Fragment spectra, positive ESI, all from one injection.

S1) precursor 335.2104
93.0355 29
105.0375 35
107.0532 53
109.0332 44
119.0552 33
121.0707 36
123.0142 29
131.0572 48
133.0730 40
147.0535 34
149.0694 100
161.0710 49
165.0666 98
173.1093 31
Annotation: No confident match or formula. Observed at 4.3 min.

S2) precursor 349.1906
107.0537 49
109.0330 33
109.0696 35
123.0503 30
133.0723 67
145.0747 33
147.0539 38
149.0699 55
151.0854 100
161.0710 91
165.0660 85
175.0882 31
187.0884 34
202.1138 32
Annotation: No confident match or formula. Observed at 4.4 min.

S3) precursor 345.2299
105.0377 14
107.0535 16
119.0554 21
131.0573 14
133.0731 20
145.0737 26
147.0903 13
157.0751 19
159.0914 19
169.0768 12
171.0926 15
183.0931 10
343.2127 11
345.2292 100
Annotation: Unknown. Observed at 4.5 min.

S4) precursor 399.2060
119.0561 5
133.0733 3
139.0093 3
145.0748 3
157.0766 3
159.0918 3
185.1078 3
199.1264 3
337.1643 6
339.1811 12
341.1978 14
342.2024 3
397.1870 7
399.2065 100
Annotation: Small ions: 157.0766 C10H9N2+. Observed at 4.5 min.

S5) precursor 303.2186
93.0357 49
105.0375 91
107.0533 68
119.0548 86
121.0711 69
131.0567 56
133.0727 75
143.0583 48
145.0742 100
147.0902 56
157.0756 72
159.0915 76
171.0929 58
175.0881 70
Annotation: Small ions: 157.0756 C10H9N2+. Observed at 4.5 min.

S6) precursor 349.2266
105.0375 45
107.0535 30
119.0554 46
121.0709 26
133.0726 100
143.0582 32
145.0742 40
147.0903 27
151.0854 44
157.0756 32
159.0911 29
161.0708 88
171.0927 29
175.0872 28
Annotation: Small ions: 157.0756 C10H9N2+. Observed at 4.5 min.

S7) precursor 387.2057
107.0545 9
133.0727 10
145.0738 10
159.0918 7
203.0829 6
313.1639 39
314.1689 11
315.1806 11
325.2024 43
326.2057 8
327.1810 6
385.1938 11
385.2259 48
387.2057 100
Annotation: Unassigned. Observed at 4.5 min.

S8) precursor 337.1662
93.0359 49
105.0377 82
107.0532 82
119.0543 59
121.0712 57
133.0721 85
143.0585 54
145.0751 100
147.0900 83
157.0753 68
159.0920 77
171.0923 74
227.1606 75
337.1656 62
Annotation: Small ions: 171.0923 C11H11N2+. Observed at 4.6 min.

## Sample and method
Organism or sample type: Sarcophyton glaucum
Instrument: maXis
Sample: extract: dichloromethane-methanol (1:1); method: C18 reverse phase, ESI positive, maXis; material: soft coral tissue, dried; genotype: clade D; latitude and longitude as deposited: 7.08 N, 134.26 E
Dataset: Sarcophyton coral samples from Palau
